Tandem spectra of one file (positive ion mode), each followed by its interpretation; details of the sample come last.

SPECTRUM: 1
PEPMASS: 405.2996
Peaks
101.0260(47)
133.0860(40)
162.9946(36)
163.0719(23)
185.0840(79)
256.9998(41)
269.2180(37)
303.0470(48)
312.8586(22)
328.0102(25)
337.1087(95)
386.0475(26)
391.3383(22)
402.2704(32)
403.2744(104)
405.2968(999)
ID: Best ion formula, uncertain: C23H42NaO4+. Another ion of the same compound would help confirm this. Observed at 7.1 min.

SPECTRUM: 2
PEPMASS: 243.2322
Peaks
83.0858(424) C6H11+
85.1012(727) C6H13+
117.0918(160) C6H13O2+
121.0967(328)
143.1063(184) C8H15O2+
175.9629(232)
177.1590(216)
213.0290(272)
243.2323(999) C15H31O2+ (precursor)
ID: Tentatively Methyl tetradecanoate, CCCCCCCCCCCCCC(=O)OC or a related isomer (C15H30O2, [M+H]+). Confidence 0.53. Observed at 7.1 min.
Structure candidates for C15H30O2 [M+H]+, most likely first: Methyl tetradecanoate, CCCCCCCCCCCCCC(=O)OC, p=0.53; Tridecyl acetate, CCCCCCCCCCCCCOC(C)=O, p=0.04; not listed, p=0.43

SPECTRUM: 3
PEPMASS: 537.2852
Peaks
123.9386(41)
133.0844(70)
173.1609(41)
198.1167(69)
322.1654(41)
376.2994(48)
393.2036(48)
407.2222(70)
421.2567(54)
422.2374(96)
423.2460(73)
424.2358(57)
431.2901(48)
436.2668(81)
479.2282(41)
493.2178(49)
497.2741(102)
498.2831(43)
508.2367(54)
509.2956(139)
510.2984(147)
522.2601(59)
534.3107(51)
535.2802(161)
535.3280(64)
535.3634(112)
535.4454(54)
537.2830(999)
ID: Best ion formula, uncertain: C33H37N4O3+. This scan alone may not settle the call. Observed at 7.1 min.

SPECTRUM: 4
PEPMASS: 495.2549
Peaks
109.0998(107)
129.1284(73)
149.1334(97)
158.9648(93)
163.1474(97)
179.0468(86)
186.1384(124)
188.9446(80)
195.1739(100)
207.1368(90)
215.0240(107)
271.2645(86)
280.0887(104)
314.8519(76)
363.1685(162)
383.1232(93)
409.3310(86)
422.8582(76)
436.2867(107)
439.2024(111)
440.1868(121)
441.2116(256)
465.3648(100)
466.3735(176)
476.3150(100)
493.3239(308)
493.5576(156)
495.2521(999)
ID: Small ions: 163.1474 C12H19+. Observed at 7.2 min.

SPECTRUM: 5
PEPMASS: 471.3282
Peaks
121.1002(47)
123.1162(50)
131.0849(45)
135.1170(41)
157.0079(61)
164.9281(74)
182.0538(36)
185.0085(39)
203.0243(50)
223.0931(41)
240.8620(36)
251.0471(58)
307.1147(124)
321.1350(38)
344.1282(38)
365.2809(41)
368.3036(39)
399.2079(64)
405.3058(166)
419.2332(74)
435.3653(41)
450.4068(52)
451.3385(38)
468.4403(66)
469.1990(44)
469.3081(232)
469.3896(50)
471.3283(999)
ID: Small ions: 135.1170 C10H15+, 131.0849 C10H11+, 123.1162 C9H15+, 121.1002 C9H13+. Observed at 7.2 min.

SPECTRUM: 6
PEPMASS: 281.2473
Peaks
81.0706(238) C6H9+
83.0863(327) C6H11+
84.0892(111)
95.0846(172) C7H11+
97.0658(121)
97.0994(425)
107.0857(108) C8H11+
109.0996(172)
111.1171(276) C8H15+
121.1015(174) C9H13+
123.1153(242)
125.1303(323)
133.1025(295)
135.1158(140) C10H15+
139.1470(155) C10H19+
149.1330(128) C11H17+
163.1448(115)
165.1287(132)
165.1631(168) C12H21+
167.1444(134)
175.1473(176)
179.1480(117)
194.1670(119)
207.1718(225)
245.2249(593) C18H29+ (2 H2O lost)
263.2352(999) C18H31O+ (H2O lost)
264.2390(279)
281.2478(147) C18H33O2+ (precursor)
ID: Ion C18H33O2+, likely [M+H]+ of C18H32O2; structure open. Likely class: Fatty Acyls. Confidence 0.82. Observed at 7.2 min.

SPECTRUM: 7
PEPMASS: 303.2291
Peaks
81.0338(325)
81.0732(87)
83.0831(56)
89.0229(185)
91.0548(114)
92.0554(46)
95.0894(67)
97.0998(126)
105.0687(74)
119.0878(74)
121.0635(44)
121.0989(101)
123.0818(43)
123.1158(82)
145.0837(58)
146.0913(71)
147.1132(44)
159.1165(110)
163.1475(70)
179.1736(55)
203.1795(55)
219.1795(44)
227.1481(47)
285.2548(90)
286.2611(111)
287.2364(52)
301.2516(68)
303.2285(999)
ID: A weak lead: FA 18:2, C18H32O2, [M+Na]+. Observed at 7.2 min.

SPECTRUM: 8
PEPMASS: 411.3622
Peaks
81.0687(60)
95.0855(88) C7H11+
109.1014(90) C8H13+
119.0840(72)
121.1020(66) C9H13+
123.1170(75) C9H15+
133.1013(63) C10H13+
135.1166(50) C10H15+
159.1180(36)
161.1326(45) C12H17+
163.1481(73) C12H19+
175.1485(116) C13H19+
177.1664(93)
189.1624(176) C14H21+
191.1799(125) C14H23+
192.1815(39)
193.1605(67)
201.1610(68)
203.1785(215) C15H23+
204.1887(56)
215.1812(81)
217.1935(130)
221.1874(33)
229.1959(57) C17H25+
301.2516(35) C21H33O+
393.3484(110)
395.3654(37)
411.3609(999) C29H47O+ (precursor)
ID: Ion C29H47O+, likely [M+H]+ of C29H46O; structure open. Likely class: Prenol lipids. Confidence 0.84. Observed at 7.2 min.
Structure candidates for C29H46O [M+H]+, most likely first: CC1(C)CCC2CCC3(C)C(=CCC4C5(C)CCC(=O)C(C)(C)C5CCC43C)C2C1, p=0.29; CC1CCC2(C)CCC3(C)C(=CCC4C5(C)CCC(=O)C(C)C5CCC43C)C2C1C, p=0.03; not listed, p=0.68

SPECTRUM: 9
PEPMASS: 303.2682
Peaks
79.0550(173) C6H7+
81.0333(595) C5H5O+
81.0685(130)
83.0493(91) C5H7O+
83.0847(199) C6H11+
91.0544(130) C7H7+
93.0701(175) C7H9+
95.0494(110) C6H7O+
95.0853(432) C7H11+
97.0641(129) C6H9O+
97.1015(138) C7H13+
105.0722(111)
107.0871(125)
109.1001(276) C8H13+
111.1164(128) C8H15+
119.0808(116)
121.0633(218)
121.1010(190) C9H13+
123.0784(179)
123.1163(127) C9H15+
133.1024(103)
135.0856(106)
135.1181(129)
137.0980(110)
145.0852(99)
177.1630(104) C13H21+
285.2559(304) C21H33+ (H2O lost)
303.2693(999) C21H35O+ (precursor)
ID: The ion is C21H35O+. This scan alone may not settle the call. Confidence 0.94. Observed at 7.3 min.
Structure candidates for C21H34O [M+H]+, most likely first: CCC1C(=O)CC2C3CCC4CCCCC4(C)C3CCC12C, p=0.05; CC1(C)CC2C3CCC4CCCCC4(C)C3CCC2(C)C1=O, p=0.05; CCC1CCC2C3CCC4CCCC(=O)C4(C)C3CCC12C, p=0.05; CCC1CCC2C3CCC4CC(=O)CCC4(C)C3CCC12C, p=0.03; not listed, p=0.82

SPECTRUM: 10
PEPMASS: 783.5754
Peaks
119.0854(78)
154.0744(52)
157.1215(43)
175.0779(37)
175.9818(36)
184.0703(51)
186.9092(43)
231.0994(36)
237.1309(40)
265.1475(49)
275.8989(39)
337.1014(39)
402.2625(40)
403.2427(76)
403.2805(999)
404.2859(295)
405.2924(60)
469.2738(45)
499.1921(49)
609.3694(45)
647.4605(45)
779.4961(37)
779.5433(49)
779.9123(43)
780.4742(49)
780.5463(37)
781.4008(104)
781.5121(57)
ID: Best ion formula, uncertain: C48H79O8+. This scan alone may not settle the call. Observed at 7.3 min.

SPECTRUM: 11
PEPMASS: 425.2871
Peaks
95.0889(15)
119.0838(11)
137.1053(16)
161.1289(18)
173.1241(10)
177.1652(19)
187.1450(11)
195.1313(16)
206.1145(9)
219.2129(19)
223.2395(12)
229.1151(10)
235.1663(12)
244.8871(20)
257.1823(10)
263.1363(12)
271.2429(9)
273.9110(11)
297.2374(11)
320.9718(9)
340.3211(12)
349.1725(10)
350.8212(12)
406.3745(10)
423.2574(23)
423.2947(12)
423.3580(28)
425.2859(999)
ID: Best ion formula, uncertain: C22H42NaO6+. This scan alone may not settle the call. Observed at 7.3 min.

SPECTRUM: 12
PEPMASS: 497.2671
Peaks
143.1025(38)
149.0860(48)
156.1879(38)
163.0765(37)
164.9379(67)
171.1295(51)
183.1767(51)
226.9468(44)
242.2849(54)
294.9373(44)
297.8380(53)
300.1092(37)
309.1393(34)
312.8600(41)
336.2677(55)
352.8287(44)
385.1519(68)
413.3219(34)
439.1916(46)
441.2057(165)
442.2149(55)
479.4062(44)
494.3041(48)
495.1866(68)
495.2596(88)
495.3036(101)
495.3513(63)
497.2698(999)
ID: Best ion formula, uncertain: C28H42NaO4S+. This scan alone may not settle the call. Observed at 7.3 min.

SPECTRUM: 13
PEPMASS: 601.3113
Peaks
177.0293(10) C4H11NaO4P+
179.0672(44) C8H12NaO3+
213.0252(7)
215.0435(5) C7H13NaO4P+
259.0344(44) C8H13NaO6P+
315.0965(116) C12H21NaO6P+
316.0992(15)
369.1038(6)
409.2625(7)
443.1802(11) C19H33NaO8P+
471.1760(38) C20H33NaO9P+
472.1785(8)
499.2410(27) C23H41NaO8P+
500.2483(9)
501.2575(17) C23H43NaO8P+
527.2381(48) C24H41NaO9P+ (C4H10O lost)
528.2441(12)
545.2484(54) C24H43NaO10P+ (C4H8 lost)
546.2495(14)
601.3113(999) C28H51NaO10P+ (precursor)
ID: Ion C28H51NaO10P+, likely [M+Na]+ of C28H51O10P; structure open. Confidence 0.84. Observed at 7.3 min.

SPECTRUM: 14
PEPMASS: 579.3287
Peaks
134.9839(139) C3H4O4P+
145.0051(101) C5H6O3P+
152.9936(164) C3H6O5P+
162.9787(130) C4H4O5P+
172.9999(111) C6H6O4P+
180.9892(674) C4H6O6P+
188.9942(342) C6H6O5P+
191.0079(94)
199.0000(167) C4H8O7P+
207.0063(105)
216.9892(417) C7H6O6P+
219.0033(179)
235.0004(882) C7H8O7P+
236.0043(100)
237.0503(130)
244.9821(276)
262.9938(999) C8H8O8P+
263.9995(120)
293.1138(120) C12H22O6P+
319.0570(136)
349.1777(84) C16H30O6P+
375.1216(126)
393.1316(162) C16H26O9P+
449.1950(525) C20H34O9P+
505.2585(403)
506.2620(163)
523.2592(170)
579.3310(851) C28H52O10P+ (precursor)
ID: Best ion formula, uncertain: C28H52O10P+. Confidence 0.67. Observed at 7.3 min.

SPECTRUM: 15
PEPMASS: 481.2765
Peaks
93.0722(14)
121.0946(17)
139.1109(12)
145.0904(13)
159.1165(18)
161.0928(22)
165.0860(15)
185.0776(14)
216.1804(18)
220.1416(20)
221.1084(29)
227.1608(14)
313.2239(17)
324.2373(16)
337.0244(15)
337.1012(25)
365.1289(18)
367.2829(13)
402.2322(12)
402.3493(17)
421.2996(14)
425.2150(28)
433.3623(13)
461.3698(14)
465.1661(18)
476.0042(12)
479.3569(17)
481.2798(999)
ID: Best ion formula, uncertain: C24H42NaO8+. Another ion of the same compound would help confirm this. Observed at 7.3 min.

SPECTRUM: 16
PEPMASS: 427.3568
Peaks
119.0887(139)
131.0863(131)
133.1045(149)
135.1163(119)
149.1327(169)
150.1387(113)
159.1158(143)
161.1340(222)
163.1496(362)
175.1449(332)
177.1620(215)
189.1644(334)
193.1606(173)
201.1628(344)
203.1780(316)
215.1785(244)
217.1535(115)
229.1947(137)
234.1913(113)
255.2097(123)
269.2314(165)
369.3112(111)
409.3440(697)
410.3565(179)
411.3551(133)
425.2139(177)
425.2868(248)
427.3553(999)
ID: The ion is C29H47O2+. This scan alone may not settle the call. Observed at 7.4 min.

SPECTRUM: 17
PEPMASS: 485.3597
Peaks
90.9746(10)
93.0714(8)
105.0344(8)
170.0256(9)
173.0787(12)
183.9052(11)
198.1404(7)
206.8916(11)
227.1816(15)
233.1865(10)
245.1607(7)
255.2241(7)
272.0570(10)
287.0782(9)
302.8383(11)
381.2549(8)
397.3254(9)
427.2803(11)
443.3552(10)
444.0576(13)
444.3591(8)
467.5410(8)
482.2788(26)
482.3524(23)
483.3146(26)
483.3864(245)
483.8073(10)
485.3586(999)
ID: Best ion formula, uncertain: C31H49O4+. This scan alone may not settle the call. Observed at 7.4 min.

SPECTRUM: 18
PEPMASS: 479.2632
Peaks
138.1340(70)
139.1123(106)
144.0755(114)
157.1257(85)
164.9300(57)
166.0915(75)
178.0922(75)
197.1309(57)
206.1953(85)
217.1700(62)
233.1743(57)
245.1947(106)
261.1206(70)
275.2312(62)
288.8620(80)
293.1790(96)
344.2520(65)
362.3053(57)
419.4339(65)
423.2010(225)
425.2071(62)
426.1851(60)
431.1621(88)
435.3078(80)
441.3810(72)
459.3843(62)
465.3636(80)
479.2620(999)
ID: Best ion formula, uncertain: C24H40NaO8+. This scan alone may not settle the call. Observed at 7.4 min.

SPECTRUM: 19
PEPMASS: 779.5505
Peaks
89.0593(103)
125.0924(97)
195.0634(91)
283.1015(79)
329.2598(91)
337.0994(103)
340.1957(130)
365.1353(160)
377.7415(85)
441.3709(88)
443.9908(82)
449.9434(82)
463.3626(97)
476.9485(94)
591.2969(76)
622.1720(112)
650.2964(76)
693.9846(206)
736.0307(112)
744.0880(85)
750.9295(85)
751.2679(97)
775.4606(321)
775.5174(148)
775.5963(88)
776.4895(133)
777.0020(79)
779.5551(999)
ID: Small ions: 89.0593 C4H9O2+. Observed at 7.4 min.

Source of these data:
Source: Homo sapiens
Mass spectrometer: maXis
Preparation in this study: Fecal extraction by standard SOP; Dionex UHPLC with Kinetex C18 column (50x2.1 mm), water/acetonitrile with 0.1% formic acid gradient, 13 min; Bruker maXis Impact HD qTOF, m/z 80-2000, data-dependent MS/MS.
Material: feces
Study: Danone fermentation study
Keywords: fecal, fermentation, fermented foods
Repository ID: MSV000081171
